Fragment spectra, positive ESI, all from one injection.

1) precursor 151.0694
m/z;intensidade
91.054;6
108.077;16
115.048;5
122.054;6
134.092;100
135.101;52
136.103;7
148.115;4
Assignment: No formula scored well. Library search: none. It comes off at 2.9 min.

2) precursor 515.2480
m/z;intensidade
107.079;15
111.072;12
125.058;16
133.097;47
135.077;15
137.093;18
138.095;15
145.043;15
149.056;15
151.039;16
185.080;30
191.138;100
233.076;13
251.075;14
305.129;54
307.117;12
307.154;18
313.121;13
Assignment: Best ion formula, uncertain: C25H39O11+. A better scan would help confirm this. Some main peaks are unassigned, so the spectrum may be mixed. It comes off at 4.1 min.

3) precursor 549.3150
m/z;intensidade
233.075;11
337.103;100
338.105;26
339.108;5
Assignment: Tentative formulas, best first: C29H45N2O8+ 0.16. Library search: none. It comes off at 4.1 min.

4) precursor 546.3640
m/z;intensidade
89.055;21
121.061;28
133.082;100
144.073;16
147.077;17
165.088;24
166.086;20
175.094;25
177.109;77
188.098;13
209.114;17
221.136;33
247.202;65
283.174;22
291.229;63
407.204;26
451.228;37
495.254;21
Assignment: By mass alone: 166.086 C9H12NO2+. No formula scored well. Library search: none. It comes off at 6.9 min.

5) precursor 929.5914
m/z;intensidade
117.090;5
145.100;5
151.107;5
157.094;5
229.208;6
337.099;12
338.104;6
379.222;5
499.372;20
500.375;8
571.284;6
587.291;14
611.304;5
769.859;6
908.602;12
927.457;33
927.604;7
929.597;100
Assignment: By mass alone: 151.107 C5H15N2O3+, 145.100 C11H13+. No formula scored well. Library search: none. It comes off at 8.2 min.

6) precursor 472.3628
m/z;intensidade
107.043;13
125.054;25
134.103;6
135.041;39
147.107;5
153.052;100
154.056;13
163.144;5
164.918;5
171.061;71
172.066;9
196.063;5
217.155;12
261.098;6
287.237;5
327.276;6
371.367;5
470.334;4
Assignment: Best ion formula, uncertain: C26H50NO6+. A better scan would help confirm this. Some main peaks are unassigned, so the spectrum may be mixed. It comes off at 9.6 min.

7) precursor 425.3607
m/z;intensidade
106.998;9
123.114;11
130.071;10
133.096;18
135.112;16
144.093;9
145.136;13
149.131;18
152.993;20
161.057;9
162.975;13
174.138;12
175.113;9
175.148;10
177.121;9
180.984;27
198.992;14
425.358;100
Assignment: By mass alone: 135.112 C5H15N2O2+, 133.096 C5H13N2O2+. No formula scored well. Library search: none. It comes off at 10.0 min.

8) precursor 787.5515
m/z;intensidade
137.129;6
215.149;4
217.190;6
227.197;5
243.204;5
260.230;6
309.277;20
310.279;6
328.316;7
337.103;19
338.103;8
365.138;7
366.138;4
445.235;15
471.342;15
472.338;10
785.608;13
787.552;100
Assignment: No formula scored well. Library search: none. It comes off at 10.2 min.

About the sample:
Species: Homo sapiens
Acquired on: maXis
Study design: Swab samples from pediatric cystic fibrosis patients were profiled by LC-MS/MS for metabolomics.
Method: maXis LC-MS/MS
Clinical group: pediatric cystic fibrosis
Data set: Pediatric CF samples
Accession: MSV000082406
